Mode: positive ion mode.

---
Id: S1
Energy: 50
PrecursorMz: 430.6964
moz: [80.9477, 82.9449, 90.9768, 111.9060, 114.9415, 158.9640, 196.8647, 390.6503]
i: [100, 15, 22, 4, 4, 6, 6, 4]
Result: Likely inorganic or metal-containing ion. Estimated probability 0.80. Elutes at 506 s.

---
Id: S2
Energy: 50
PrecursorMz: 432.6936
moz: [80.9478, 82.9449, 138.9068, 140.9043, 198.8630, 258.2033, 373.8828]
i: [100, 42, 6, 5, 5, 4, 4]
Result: Likely inorganic or metal-containing ion. Estimated probability 0.80. Elutes at 506 s.

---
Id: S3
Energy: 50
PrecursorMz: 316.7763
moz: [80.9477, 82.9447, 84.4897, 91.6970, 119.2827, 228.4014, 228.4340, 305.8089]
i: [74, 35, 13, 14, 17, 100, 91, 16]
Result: Likely inorganic or metal-containing ion. This scan alone may not settle the call. Estimated probability 0.78. Elutes at 506 s.

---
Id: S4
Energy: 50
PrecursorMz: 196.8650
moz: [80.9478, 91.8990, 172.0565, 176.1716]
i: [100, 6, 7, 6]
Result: Likely inorganic or metal-containing ion. Estimated probability 0.65. Elutes at 506 s.

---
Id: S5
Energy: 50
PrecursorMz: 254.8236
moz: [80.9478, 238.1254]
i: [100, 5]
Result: Likely inorganic or metal-containing ion. Estimated probability 0.80. Elutes at 506 s.

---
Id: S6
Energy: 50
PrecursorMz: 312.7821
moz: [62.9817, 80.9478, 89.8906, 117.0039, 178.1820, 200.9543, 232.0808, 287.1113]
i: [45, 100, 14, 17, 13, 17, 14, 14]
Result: Likely salt cluster ion: Cl5Na6+. Estimated probability 0.91. Elutes at 506 s.

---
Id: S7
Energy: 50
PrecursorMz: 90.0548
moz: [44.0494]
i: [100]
assignment: ["C2H6N+ (loss of CH2O2)"]
Result: Ion formula C3H8NO2+; adduct and structure open. This scan alone may not settle the call. Estimated probability 0.98. Elutes at 506 s.
Structure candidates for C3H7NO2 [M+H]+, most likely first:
  Alanine, CC(N)C(=O)O: 0.10
  Sarcosine, CNCC(=O)O: 0.03
  beta-Alanine, NCCC(=O)O: 0.03
  other: 0.84

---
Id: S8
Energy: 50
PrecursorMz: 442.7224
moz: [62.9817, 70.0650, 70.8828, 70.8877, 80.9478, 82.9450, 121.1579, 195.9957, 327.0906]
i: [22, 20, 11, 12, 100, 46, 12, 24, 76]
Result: Likely inorganic or metal-containing ion. Estimated probability 0.80. Elutes at 506 s.

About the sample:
Mass spectrometer: Thermo Orbitrap Exploris 240
Sample: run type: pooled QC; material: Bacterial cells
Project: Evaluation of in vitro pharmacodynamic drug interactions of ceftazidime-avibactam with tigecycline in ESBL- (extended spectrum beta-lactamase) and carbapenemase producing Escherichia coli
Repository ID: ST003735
